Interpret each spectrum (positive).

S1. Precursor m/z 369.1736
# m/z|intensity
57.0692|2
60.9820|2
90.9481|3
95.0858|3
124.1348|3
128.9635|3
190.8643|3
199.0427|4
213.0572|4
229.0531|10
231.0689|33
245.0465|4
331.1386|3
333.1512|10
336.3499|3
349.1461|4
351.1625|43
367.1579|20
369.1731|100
Reads as iron adduct ion (FeC18H33O4+). (p = 0.64). Retention time: 5.3 min.

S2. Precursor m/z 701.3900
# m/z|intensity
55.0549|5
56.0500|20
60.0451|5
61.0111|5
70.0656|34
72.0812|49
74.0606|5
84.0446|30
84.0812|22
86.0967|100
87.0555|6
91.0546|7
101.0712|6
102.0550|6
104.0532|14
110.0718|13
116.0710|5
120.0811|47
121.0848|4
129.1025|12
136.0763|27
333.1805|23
Tentative formulas, best first: C41H54FN4O3S+ (score 0.28, explains 100%). Fragments with one fitting formula: 136.0763 C8H10NO+, 129.1025 C6H13N2O+, 120.0811 C8H10N+, 116.0710 C5H10NO2+, 102.0550 C4H8NO2+, 101.0712 C4H9N2O+, 91.0546 C7H7+, 87.0555 C3H7N2O+, 86.0967 C5H12N+, 84.0812 C5H10N+, 84.0446 C4H6NO+, 74.0606 C3H8NO+, 72.0812 C4H10N+, 70.0656 C4H8N+, 56.0500 C3H6N+, 55.0549 C4H7+. Possible markers: 136.0763 (tyrosine immonium), 120.0811 (phenylalanine immonium), 86.0967 (leucine or isoleucine immonium). Retention time: 5.6 min.

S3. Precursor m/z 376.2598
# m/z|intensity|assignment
57.0705|12|C4H9+
126.0555|1|C6H8NO2+
209.1291|6|C11H17N2O2+
210.1133|1|C11H16NO3+
218.1294|2|C12H16N3O+
219.1128|1|C12H15N2O2+
275.1766|4|C16H23N2O2+
292.2024|6|C16H26N3O2+
293.1861|6|C16H25N2O3+
302.1867|15|C17H24N3O2+
303.1901|1|
339.2691|1|
358.2508|1|C21H32N3O2+
376.2604|100|C21H34N3O3+ (precursor)
[M+H]+ of C21H33N3O3, probably CC(C)(C)C(=O)Nc1cc(NC(=O)C(C)(C)C)cc(NC(=O)C(C)(C)C)c1. Class: Benzene and substituted derivatives. (p = 0.74). Retention time: 5.3 min.
Chance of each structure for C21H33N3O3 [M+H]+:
  0.74 CC(C)(C)C(=O)Nc1cc(NC(=O)C(C)(C)C)cc(NC(=O)C(C)(C)C)c1
  0.26 something else

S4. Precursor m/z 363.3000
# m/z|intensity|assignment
70.0656|22|C4H8N+
72.0812|42|C4H10N+
79.0546|7|C6H7+
81.0702|8|C6H9+
93.0702|18|C7H9+
107.0858|8|C8H11+
109.1010|6|C8H13+
121.1015|7|C9H13+
131.0860|28|C10H11+
145.0654|7|C10H9O+
145.1019|8|C11H13+
173.0968|19|C12H13O+
187.1126|9|C13H15O+
218.0284|6|
229.1958|8|C17H25+
257.1900|100|
258.1953|6|
274.2170|10|C18H28NO+
328.2643|20|C22H34NO+
345.2883|8|
346.2758|23|C22H36NO2+
363.3020|26|C22H39N2O2+ (precursor)
Ion formula probably C22H39N2O2+. (p = 0.89). Retention time: 5.5 min.

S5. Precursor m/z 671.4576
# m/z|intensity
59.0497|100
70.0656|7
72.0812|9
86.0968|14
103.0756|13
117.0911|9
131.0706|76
Fragments with one fitting formula: 131.0706 C6H11O3+, 117.0911 C6H13O2+, 103.0756 C5H11O2+, 86.0968 C5H12N+, 72.0812 C4H10N+, 70.0656 C4H8N+, 59.0497 C3H7O+. Retention time: 5.6 min.

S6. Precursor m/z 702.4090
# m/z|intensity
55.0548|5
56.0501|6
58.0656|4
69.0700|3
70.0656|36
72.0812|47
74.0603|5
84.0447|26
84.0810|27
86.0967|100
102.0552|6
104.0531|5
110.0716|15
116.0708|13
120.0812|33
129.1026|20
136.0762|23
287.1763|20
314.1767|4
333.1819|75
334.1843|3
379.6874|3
Fragments with one fitting formula: 136.0762 C8H10NO+, 129.1026 C6H13N2O+, 120.0812 C8H10N+, 116.0708 C5H10NO2+, 110.0716 C5H8N3+, 102.0552 C4H8NO2+, 86.0967 C5H12N+, 84.0810 C5H10N+, 84.0447 C4H6NO+, 74.0603 C3H8NO+, 72.0812 C4H10N+, 70.0656 C4H8N+, 56.0501 C3H6N+, 55.0548 C4H7+. Possible markers: 136.0762 (tyrosine immonium), 120.0812 (phenylalanine immonium), 110.0716 (histidine immonium). Retention time: 5.3 min.

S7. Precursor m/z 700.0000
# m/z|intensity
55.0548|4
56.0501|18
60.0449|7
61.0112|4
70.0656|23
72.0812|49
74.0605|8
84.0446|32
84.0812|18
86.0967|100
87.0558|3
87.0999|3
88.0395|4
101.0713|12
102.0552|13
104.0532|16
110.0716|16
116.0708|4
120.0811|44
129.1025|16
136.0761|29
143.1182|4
Fragments with one fitting formula: 136.0761 C8H10NO+, 129.1025 C6H13N2O+, 120.0811 C8H10N+, 110.0716 C5H8N3+, 102.0552 C4H8NO2+, 101.0713 C4H9N2O+, 86.0967 C5H12N+, 84.0812 C5H10N+, 84.0446 C4H6NO+, 74.0605 C3H8NO+, 72.0812 C4H10N+, 70.0656 C4H8N+, 60.0449 C2H6NO+, 56.0501 C3H6N+. Possible markers: 136.0761 (tyrosine immonium), 120.0811 (phenylalanine immonium), 110.0716 (histidine immonium). Retention time: 5.4 min.

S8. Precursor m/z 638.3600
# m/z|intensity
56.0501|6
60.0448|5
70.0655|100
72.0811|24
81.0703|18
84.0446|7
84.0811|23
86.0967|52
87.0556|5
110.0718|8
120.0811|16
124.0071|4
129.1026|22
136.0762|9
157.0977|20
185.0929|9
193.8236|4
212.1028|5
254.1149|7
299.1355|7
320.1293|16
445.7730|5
Tentative formulas, best first: C39H48N3O5+ (score 0.10, explains 94%). Fragments with one fitting formula: 157.0977 C7H13N2O2+, 136.0762 C8H10NO+, 129.1026 C6H13N2O+, 120.0811 C8H10N+, 110.0718 C5H8N3+, 86.0967 C5H12N+, 84.0811 C5H10N+, 84.0446 C4H6NO+, 81.0703 C6H9+, 72.0811 C4H10N+, 70.0655 C4H8N+, 56.0501 C3H6N+. Possible markers: 120.0811 (phenylalanine immonium), 86.0967 (leucine or isoleucine immonium), 84.0811 (lysine or pipecolate immonium). Retention time: 5.4 min.

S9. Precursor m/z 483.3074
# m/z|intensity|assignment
81.0565|3|
81.0702|5|C6H9+
209.1154|16|C10H18NaO3+
228.0475|6|
229.1567|3|C14H22NaO+
279.2311|4|C16H32NaO2+
341.1327|5|
483.3092|100|C28H44NaO5+ (precursor)
Ion C28H44NaO5+, likely [M+Na]+ of C28H44O5; structure open. This scan alone may not settle the call. (p = 0.71). Retention time: 5.4 min.

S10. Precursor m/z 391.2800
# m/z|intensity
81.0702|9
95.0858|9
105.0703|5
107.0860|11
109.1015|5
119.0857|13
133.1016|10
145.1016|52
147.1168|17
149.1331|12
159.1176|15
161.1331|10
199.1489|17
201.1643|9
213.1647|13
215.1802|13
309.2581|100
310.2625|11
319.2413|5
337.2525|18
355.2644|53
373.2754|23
Fragments with one fitting formula: 161.1331 C12H17+, 159.1176 C12H15+, 149.1331 C11H17+, 147.1168 C11H15+, 145.1016 C11H13+, 133.1016 C10H13+, 119.0857 C9H11+, 109.1015 C8H13+, 107.0860 C8H11+, 95.0858 C7H11+, 81.0702 C6H9+. Retention time: 5.4 min.

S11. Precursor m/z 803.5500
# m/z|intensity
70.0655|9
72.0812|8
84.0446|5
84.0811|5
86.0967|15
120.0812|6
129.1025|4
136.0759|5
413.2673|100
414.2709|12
Fragments with one fitting formula: 120.0812 C8H10N+, 86.0967 C5H12N+, 84.0811 C5H10N+, 84.0446 C4H6NO+, 72.0812 C4H10N+, 70.0655 C4H8N+. Possible markers: 86.0967 (leucine or isoleucine immonium). Retention time: 5.4 min.

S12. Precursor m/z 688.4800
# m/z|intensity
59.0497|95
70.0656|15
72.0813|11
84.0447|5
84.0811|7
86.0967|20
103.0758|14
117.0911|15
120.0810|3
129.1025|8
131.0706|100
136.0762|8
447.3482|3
Tentative formulas, best first: C40H66NO8+ (score 0.78, explains 89%). If right, neutral C40H65NO8, [M+H]+. Under C40H66NO8+: fragment formulas: 136.0762 C8H10NO+, 131.0706 C6H11O3+, 117.0911 C6H13O2+, 103.0758 C5H11O2+, 86.0967 C5H12N+, 84.0811 C5H10N+, 84.0447 C4H6NO+, 72.0813 C4H10N+, 70.0656 C4H8N+, 59.0497 C3H7O+. Retention time: 5.5 min.

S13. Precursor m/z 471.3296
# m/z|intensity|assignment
61.0314|1|
70.0541|1|
107.0115|1|
115.0369|26|C3H8NaO3+
210.0829|1|
214.2094|1|
334.0545|1|
379.2827|6|C21H40NaO4+
413.2386|2|
429.2057|1|
431.2472|6|
449.2584|2|
471.3305|100|C24H48NaO7+ (precursor)
Ion C24H48NaO7+, likely [M+Na]+ of C24H48O7; structure open. (p = 0.75). Retention time: 5.3 min.

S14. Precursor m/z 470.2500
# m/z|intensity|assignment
57.0705|9|C4H9+
60.0449|10|C2H6NO+
71.0859|6|C5H11+
81.0700|7|C6H9+
88.0395|57|C3H6NO2+
95.0858|12|C7H11+
98.9845|6|H4O4P+
104.1072|22|C5H14NO+
105.1113|6|
106.0503|36|C3H8NO3+
109.1017|10|C8H13+
155.0113|32|C3H8O5P+
167.9804|8|
184.0737|64|C5H15NO4P+
185.0770|7|
211.2049|8|
285.2426|100|C17H33O3+
286.2474|7|
298.2376|6|C17H32NO3+
340.0118|6|
365.2096|9|C17H34O6P+
409.1739|25|
A weak lead: LPS 14:0, C20H40NO9P, [M+H]+. (p = 0.55). Retention time: 5.6 min.

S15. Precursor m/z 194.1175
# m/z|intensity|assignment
58.0657|22|C3H8N+
95.0493|5|C6H7O+
135.0444|73|C8H7O2+
167.0705|5|
188.9250|11|
194.1180|100|C11H16NO2+ (precursor)
[M]+ of C11H16NO2; best candidate, uncertain: (4-carboxyphenyl)methyl-trimethylazanium, C[N+](C)(C)Cc1ccc(C(=O)O)cc1. (p = 0.56). Retention time: 5.5 min.
Chance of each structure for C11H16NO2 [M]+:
  0.56 (4-carboxyphenyl)methyl-trimethylazanium, C[N+](C)(C)Cc1ccc(C(=O)O)cc1
  0.06 (3-carboxyphenyl)methyl-trimethylazanium, C[N+](C)(C)Cc1cccc(C(=O)O)c1
  0.38 something else

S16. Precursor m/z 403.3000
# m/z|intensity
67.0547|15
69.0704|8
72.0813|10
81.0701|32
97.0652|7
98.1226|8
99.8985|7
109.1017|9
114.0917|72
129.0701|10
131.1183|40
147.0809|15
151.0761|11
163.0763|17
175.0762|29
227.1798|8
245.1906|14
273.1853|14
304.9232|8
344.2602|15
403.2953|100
Fragments with one fitting formula: 151.0761 C9H11O2+, 131.1183 C6H15N2O+, 129.0701 C10H9+, 114.0917 C6H12NO+, 109.1017 C8H13+, 97.0652 C6H9O+, 81.0701 C6H9+, 72.0813 C4H10N+, 69.0704 C5H9+, 67.0547 C5H7+. Retention time: 5.3 min.

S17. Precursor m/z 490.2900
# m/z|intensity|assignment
57.0704|7|C4H9+
71.0860|3|
81.0702|5|C6H9+
85.1013|5|C6H13+
86.0967|32|C5H12N+
95.0860|5|C7H11+
104.0532|7|
104.1073|23|C5H14NO+
118.1227|22|C6H16NO+
146.9820|100|C2H5NaO4P+
184.0744|7|
263.7047|3|
285.2426|44|C17H33O3+
431.2168|46|C19H37NaO7P+
439.3717|4|
439.9328|3|
472.3279|4|
490.2947|16|C22H46NNaO7P+ (precursor)
A weak lead: LPC 14:0, C22H46NO7P, [M+Na]+. (p = 0.66). Retention time: 5.5 min.

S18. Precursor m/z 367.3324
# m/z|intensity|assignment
72.0812|75|C4H10N+
73.0652|4|
81.0702|8|C6H9+
95.0857|10|C7H11+
98.0605|4|C5H8NO+
109.1017|4|C8H13+
349.1462|3|
350.3064|100|C22H40NO2+
351.3101|5|
367.3331|95|C22H43N2O2+ (precursor)
A weak lead: FA 18:2;O amide of putrescine, C22H42N2O2, [M+H]+. (p = 0.71). Retention time: 5.6 min.

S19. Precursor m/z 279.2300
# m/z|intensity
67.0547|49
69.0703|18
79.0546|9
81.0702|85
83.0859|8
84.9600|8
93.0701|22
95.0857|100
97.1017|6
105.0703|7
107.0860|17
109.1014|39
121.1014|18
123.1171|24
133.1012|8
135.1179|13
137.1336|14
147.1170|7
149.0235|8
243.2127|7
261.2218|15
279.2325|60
Tentative formulas, best first: C16H32NaO2+ (score 0.13, explains 78%). Fragments with one fitting formula: 133.1012 C10H13+, 97.1017 C7H13+, 83.0859 C6H11+, 79.0546 C6H7+, 69.0703 C5H9+, 67.0547 C5H7+. Retention time: 5.5 min.

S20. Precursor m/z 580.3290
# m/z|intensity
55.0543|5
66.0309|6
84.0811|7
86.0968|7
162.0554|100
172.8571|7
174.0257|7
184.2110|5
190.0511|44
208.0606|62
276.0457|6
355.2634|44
Tentative formulas, best first: C34H46NO7+ (score 0.11, explains 80%). Fragments with one fitting formula: 86.0968 C5H12N+, 84.0811 C5H10N+, 55.0543 C4H7+. Retention time: 5.6 min.

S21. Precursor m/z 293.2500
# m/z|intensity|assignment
67.0547|61|C5H7+
81.0703|100|C6H9+
83.0860|6|C6H11+
93.0701|11|C7H9+
95.0858|89|C7H11+
107.0860|12|C8H11+
109.1014|41|C8H13+
119.0859|11|C9H11+
121.1018|6|C9H13+
123.1167|21|C9H15+
131.0861|12|C10H11+
135.1173|17|C10H15+
137.1331|13|C10H17+
145.1017|6|C11H13+
147.1174|5|C11H15+
151.1122|19|C10H15O+
159.1175|6|C12H15+
163.1121|10|C11H15O+
177.1281|11|C12H17O+
243.2120|11|C18H27+
261.2229|7|C18H29O+
293.2484|19|C19H33O2+ (precursor)
Ion C19H33O2+, likely [M+H]+ of C19H32O2; structure open. (p = 0.70). Retention time: 5.5 min.

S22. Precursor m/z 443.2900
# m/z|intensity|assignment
60.0814|3|C3H10N+
60.9735|1|
83.0858|2|C6H11+
85.0287|28|C4H5O2+
86.0323|2|
89.0603|2|
95.0856|1|C7H11+
97.1009|2|C7H13+
99.1052|2|
103.0236|1|
149.1329|2|C11H17+
153.1003|7|
213.9886|1|
235.1068|3|
389.2118|2|
443.2895|100|C26H39N2O4+ (precursor)
Ion formula probably C26H39N2O4+. This scan alone may not settle the call. (p = 0.84). Retention time: 5.3 min.

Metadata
Species: Mus musculus
Instrument: Q Exactive
Extract: methanol-water (1:1)
Material: caecum
Method: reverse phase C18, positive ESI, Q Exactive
Project: ABX 3D Mouse Plates 1-16
